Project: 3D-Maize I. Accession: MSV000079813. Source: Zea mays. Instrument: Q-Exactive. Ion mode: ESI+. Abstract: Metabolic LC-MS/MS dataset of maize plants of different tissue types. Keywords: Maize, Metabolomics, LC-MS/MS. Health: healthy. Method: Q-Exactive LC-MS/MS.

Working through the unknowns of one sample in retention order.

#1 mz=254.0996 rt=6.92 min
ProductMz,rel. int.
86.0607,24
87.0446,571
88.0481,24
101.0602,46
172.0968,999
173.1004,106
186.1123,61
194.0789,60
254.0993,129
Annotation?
Tentatively 2-[acetyl(2-acetyloxyethyl)amino]ethyl acetate, CC(=O)OCCN(CCOC(C)=O)C(C)=O (C10H17NO5, [M+Na]+). Likely class: Carboxylic acids and derivatives. Confidence 0.65.
Possible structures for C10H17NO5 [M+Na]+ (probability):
  2-[acetyl(2-acetyloxyethyl)amino]ethyl acetate, CC(=O)OCCN(CCOC(C)=O)C(C)=O: 65%
  not listed: 35%
Peaks:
  87.0446 C4H7O2+
  101.0602 C5H9O2+
  172.0968 C8H14NO3+ (C2H3NaO2 lost)
  186.1123 C9H16NO3+ (CHNaO2 lost)
  194.0789 C8H13NNaO3+ (C2H4O2 lost)
  254.0993 C10H17NNaO5+ (precursor)

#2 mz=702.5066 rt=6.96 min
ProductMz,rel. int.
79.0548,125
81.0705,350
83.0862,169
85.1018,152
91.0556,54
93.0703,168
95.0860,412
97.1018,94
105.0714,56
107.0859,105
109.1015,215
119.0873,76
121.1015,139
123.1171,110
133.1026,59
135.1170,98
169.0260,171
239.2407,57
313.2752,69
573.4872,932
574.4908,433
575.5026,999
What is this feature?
Ion formula probably C38H73NO8P+. Confidence 0.68.
Possible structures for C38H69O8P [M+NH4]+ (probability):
  CCC=CCC=CCC=CCCCCCCCC(=O)OC(COC(=O)CCCCCCCCCCCCCCC)COP(=O)(O)OC: 13%
  not listed: 87%
Peaks:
  79.0548 C6H7+
  81.0705 C6H9+
  83.0862 C6H11+
  85.1018 C6H13+
  93.0703 C7H9+
  95.0860 C7H11+
  97.1018 C7H13+
  107.0859 C8H11+
  109.1015 C8H13+
  121.1015 C9H13+
  123.1171 C9H15+
  135.1170 C10H15+
  169.0260 C4H10O5P+
  313.2752 C19H37O3+
  573.4872 C37H65O4+
  575.5026 C37H67O4+

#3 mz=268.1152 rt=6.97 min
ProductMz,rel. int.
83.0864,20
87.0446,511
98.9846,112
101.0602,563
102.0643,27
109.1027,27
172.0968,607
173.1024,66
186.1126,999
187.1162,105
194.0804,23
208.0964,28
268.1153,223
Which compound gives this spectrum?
C11H19NNaO5+; most likely C11H19NO5 as [M+Na]+. No structure assigned. Likely class: Carboxylic acids and derivatives. Another ion of the same compound would help confirm this. Confidence 0.80.
Peaks:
  87.0446 C4H7O2+
  101.0602 C5H9O2+
  172.0968 C8H14NO3+ (C3H5NaO2 lost)
  186.1126 C9H16NO3+ (C2H3NaO2 lost)
  268.1153 C11H19NNaO5+ (precursor)

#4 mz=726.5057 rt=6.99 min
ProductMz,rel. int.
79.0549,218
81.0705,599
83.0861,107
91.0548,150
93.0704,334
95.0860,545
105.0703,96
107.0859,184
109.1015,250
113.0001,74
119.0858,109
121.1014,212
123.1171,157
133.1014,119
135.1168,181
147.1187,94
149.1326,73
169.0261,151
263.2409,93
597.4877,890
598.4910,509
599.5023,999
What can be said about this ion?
Ion formula probably C38H74NNaO8P+. Another ion of the same compound would help confirm this. Confidence 0.89.
Peaks:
  79.0549 C6H7+
  81.0705 C6H9+
  83.0861 C6H11+
  91.0548 C7H7+
  93.0704 C7H9+
  95.0860 C7H11+
  105.0703 C8H9+
  107.0859 C8H11+
  109.1015 C8H13+
  119.0858 C9H11+
  121.1014 C9H13+
  123.1171 C9H15+
  133.1014 C10H13+
  135.1168 C10H15+
  149.1326 C11H17+
  599.5023 C37H68NaO4+

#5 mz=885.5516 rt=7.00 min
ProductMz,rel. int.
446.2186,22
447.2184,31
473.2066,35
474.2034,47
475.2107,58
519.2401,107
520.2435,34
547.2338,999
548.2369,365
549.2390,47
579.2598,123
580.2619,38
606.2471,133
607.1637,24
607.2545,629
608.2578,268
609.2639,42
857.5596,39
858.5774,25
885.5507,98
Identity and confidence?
C55H73N4O6+; most likely C55H72N4O6 as [M+H]+. No structure assigned. Confidence 0.88.
Possible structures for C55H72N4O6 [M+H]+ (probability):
  C=CC1=C(C)C2=NC1=CC1=NC(=C(CC)C1=CO)C=c1[nH]c3c(c1C)C(=O)C(C(=O)OC)C=3C1=NC(=C2)C(C)C1CCC(=O)OCC=C(C)CCCC(C)CCCC(C)CCCC(C)C: 30%
  C=CC1=C(C)C2=NC1=CC1=NC(=CC3=NC4=C(C5=NC(=C2)C(C)C5CCC(=O)OCC=C(C)CCCC(C)CCCC(C)CCCC(C)C)C(O)(C(=O)OC)C(=O)C4=C3C)C(CC)=C1C: 7%
  C=CC1=C2C=C3N=C(C=c4[nH]c5c(c4C)C(=O)C(C(=O)OC)C=5C4=NC(=CC(=N2)C1=CO)C(C)C4CCC(=O)OCC=C(C)CCCC(C)CCCC(C)CCCC(C)C)C(CC)=C3C: 4%
  not listed: 59%
Peaks:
  474.2034 C27H28N3O5+
  519.2401 C32H31N4O3+
  547.2338 C33H31N4O4+
  579.2598 C34H35N4O5+
  606.2471 C35H34N4O6+•
  607.2545 C35H35N4O6+
  885.5507 C55H73N4O6+ (precursor)

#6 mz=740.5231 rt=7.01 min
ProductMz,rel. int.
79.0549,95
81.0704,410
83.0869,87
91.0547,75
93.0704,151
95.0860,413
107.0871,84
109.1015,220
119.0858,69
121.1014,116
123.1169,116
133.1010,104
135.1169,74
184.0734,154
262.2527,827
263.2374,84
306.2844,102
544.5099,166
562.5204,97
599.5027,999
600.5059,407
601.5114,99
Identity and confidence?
The ion is C41H75NO8P+. Likely class: Glycerophospholipids. This scan alone may not settle the call. Confidence 0.90.
Peaks:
  79.0549 C6H7+
  81.0704 C6H9+
  91.0547 C7H7+
  93.0704 C7H9+
  95.0860 C7H11+
  109.1015 C8H13+
  119.0858 C9H11+
  121.1014 C9H13+
  123.1169 C9H15+
  133.1010 C10H13+
  135.1169 C10H15+
  184.0734 C5H15NO4P+
  262.2527 C18H32N+
  263.2374 C18H31O+
  544.5099 C36H66NO2+
  562.5204 C36H68NO3+
  599.5027 C39H67O4+

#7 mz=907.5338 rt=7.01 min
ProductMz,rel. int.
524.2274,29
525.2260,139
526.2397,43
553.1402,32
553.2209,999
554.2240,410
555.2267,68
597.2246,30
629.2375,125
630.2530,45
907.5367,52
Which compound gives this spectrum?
Ion formula probably C55H72N4NaO6+. Confidence 0.51.
Possible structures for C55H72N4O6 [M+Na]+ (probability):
  Pheophytin-b, C=Cc1c(C)c2cc3nc(c4c5[nH]c(cc6nc(cc1[nH]2)C(C=O)=C6CC)c(C)c5C(=O)C4C(=O)OC)C(CCC(=O)OCC=C(C)CCCC(C)CCCC(C)CCCC(C)C)C3C: 13%
  not listed: 87%
Peaks:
  526.2397 C36H32NO3+
  553.2209 C33H30N4NaO3+
  629.2375 C35H34N4NaO6+
  907.5367 C55H72N4NaO6+ (precursor)

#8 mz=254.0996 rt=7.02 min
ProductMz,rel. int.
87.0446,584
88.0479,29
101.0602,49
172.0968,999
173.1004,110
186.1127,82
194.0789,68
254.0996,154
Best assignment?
Tentatively 2-[acetyl(2-acetyloxyethyl)amino]ethyl acetate, CC(=O)OCCN(CCOC(C)=O)C(C)=O (C10H17NO5, [M+Na]+). Likely class: Carboxylic acids and derivatives. Confidence 0.65.
Possible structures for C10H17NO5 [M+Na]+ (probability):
  2-[acetyl(2-acetyloxyethyl)amino]ethyl acetate, CC(=O)OCCN(CCOC(C)=O)C(C)=O: 65%
  not listed: 35%
Peaks:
  87.0446 C4H7O2+
  101.0602 C5H9O2+
  172.0968 C8H14NO3+ (C2H3NaO2 lost)
  186.1127 C9H16NO3+ (CHNaO2 lost)
  194.0789 C8H13NNaO3+ (C2H4O2 lost)
  254.0996 C10H17NNaO5+ (precursor)

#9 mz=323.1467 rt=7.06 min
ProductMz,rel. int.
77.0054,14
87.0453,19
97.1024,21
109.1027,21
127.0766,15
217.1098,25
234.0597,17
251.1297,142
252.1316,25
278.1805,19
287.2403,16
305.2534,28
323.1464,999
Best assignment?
Ion formula probably C15H24NaO6+. This scan alone may not settle the call.

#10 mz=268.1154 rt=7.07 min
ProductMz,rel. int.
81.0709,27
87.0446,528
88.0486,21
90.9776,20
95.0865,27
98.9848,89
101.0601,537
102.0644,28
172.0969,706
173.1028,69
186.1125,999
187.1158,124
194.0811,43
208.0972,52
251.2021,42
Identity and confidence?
C11H19NNaO5+; most likely C11H19NO5 as [M+Na]+. No structure assigned. Another ion of the same compound would help confirm this. Confidence 0.83.
Peaks:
  87.0446 C4H7O2+
  101.0601 C5H9O2+
  172.0969 C8H14NO3+ (C3H5NaO2 lost)
  186.1125 C9H16NO3+ (C2H3NaO2 lost)
  194.0811 C10H12NO3+ (CH7NaO2 lost)
  208.0972 C11H14NO3+ (H5NaO2 lost)

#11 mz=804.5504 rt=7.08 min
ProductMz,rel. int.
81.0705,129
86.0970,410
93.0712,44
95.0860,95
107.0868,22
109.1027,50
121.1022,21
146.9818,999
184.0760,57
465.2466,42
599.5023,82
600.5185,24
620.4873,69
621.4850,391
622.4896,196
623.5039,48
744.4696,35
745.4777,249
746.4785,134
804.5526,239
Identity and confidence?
A weak lead: PC 36:4, C44H80NO8P, [M+Na]+. Confidence 0.59.
Peaks:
  81.0705 C6H9+
  86.0970 C5H12N+
  95.0860 C7H11+
  146.9818 C2H5NaO4P+
  184.0760 C12H10NO+
  745.4777 C41H71NaO8P+ (C3H9N lost)
  746.4785 C40H70NNaO8P+ (C4H10 lost)
  804.5526 C44H80NNaO8P+ (precursor)

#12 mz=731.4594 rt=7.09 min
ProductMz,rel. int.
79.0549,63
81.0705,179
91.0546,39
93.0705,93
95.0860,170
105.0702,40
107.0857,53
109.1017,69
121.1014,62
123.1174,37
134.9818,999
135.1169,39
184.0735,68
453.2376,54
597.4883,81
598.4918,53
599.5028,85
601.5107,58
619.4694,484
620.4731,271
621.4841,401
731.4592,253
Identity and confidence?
C40H69NaO8P+; most likely C40H69O8P as [M+Na]+. No structure assigned. Likely class: Glycerophospholipids. This scan alone may not settle the call. Confidence 0.81.
Possible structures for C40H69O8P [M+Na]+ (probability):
  CCC=CCC=CCC=CCCCCCCCC(=O)OC(COC(=O)CCCCCCCC=CCC=CCCCCC)COP(=O)(O)OC: 30%
  CCC=CCC=CCC=CCCCCCCCCCC(=O)OC(COC(=O)CCCCCCCC=CCC=CCCC)COP(=O)(O)OC: 9%
  CCC=CCC=CCC=CCC=CCCCCCCCCC(=O)OC(COC(=O)CCCCCCCC=CCCCC)COP(=O)(O)OC: 4%
  CCC=CCC=CCC=CCCCCCC(=O)OC(COC(=O)CCCCCCCCCC=CCC=CCCCCC)COP(=O)(O)OC: 4%
  not listed: 53%
Peaks:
  79.0549 C6H7+
  81.0705 C6H9+
  93.0705 C7H9+
  95.0860 C7H11+
  105.0702 C8H9+
  107.0857 C8H11+
  109.1017 C8H13+
  121.1014 C9H13+
  134.9818 CH5NaO4P+
  453.2376 C22H39NaO6P+
  621.4841 C39H66NaO4+
  731.4592 C40H69NaO8P+ (precursor)

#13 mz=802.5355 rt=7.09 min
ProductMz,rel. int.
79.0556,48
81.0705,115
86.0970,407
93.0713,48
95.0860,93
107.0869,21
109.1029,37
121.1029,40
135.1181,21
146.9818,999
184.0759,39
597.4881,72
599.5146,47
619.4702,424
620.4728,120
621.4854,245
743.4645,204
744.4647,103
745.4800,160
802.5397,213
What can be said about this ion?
Probably PC 36:5, C44H78NO8P, as [M+Na]+. Another ion of the same compound would help confirm this. Confidence 0.90.
Peaks:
  81.0705 C6H9+
  86.0970 C5H12N+
  95.0860 C7H11+
  146.9818 C2H5NaO4P+
  743.4645 C41H69NaO8P+ (C3H9N lost)
  745.4800 C41H71NaO8P+ (C3H7N lost)
  802.5397 C44H78NNaO8P+ (precursor)

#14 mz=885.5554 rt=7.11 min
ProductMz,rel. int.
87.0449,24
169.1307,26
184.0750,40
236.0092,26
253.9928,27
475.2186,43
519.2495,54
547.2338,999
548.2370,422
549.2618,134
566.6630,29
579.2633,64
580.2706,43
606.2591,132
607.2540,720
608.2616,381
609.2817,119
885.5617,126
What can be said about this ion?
C55H73N4O6+; most likely C55H72N4O6 as [M+H]+. No structure assigned. Confidence 0.86.
Possible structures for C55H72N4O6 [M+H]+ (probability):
  C=CC1=C(C)C2=NC1=CC1=NC(=C(CC)C1=CO)C=c1[nH]c3c(c1C)C(=O)C(C(=O)OC)C=3C1=NC(=C2)C(C)C1CCC(=O)OCC=C(C)CCCC(C)CCCC(C)CCCC(C)C: 30%
  C=CC1=C(C)C2=NC1=CC1=NC(=CC3=NC4=C(C5=NC(=C2)C(C)C5CCC(=O)OCC=C(C)CCCC(C)CCCC(C)CCCC(C)C)C(O)(C(=O)OC)C(=O)C4=C3C)C(CC)=C1C: 7%
  C=CC1=C2C=C3N=C(C=c4[nH]c5c(c4C)C(=O)C(C(=O)OC)C=5C4=NC(=CC(=N2)C1=CO)C(C)C4CCC(=O)OCC=C(C)CCCC(C)CCCC(C)CCCC(C)C)C(CC)=C3C: 4%
  not listed: 59%
Peaks:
  475.2186 C35H27N2+
  519.2495 C30H35N2O6+
  547.2338 C33H31N4O4+
  549.2618 C34H35N3O4+•
  579.2633 C34H35N4O5+
  580.2706 C36H38NO6+
  606.2591 C36H36N3O6+
  607.2540 C35H35N4O6+
  608.2616 C35H36N4O6+•
  609.2817 C36H39N3O6+•
  885.5617 C55H73N4O6+ (precursor)

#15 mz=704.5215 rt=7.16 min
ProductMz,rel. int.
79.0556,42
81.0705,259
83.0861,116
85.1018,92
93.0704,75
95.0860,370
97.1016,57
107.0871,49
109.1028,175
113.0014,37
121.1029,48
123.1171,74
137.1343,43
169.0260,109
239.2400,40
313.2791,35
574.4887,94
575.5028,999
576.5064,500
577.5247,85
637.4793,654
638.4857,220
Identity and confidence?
C38H75NO8P+; most likely C38H71O8P as [M+NH4]+. No structure assigned. Likely class: Glycerophospholipids. Confidence 0.91.
Possible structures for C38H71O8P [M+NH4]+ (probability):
  CCCCCC=CCC=CCCCCCCCC(=O)OC(COC(=O)CCCCCCCCCCCCCCC)COP(=O)(O)OC: 30%
  not listed: 70%
Peaks:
  81.0705 C6H9+
  83.0861 C6H11+
  85.1018 C6H13+
  93.0704 C7H9+
  95.0860 C7H11+
  97.1016 C7H13+
  123.1171 C9H15+
  169.0260 C4H10O5P+
  575.5028 C37H67O4+
  637.4793 C34H70O8P+ (C4H5N lost)
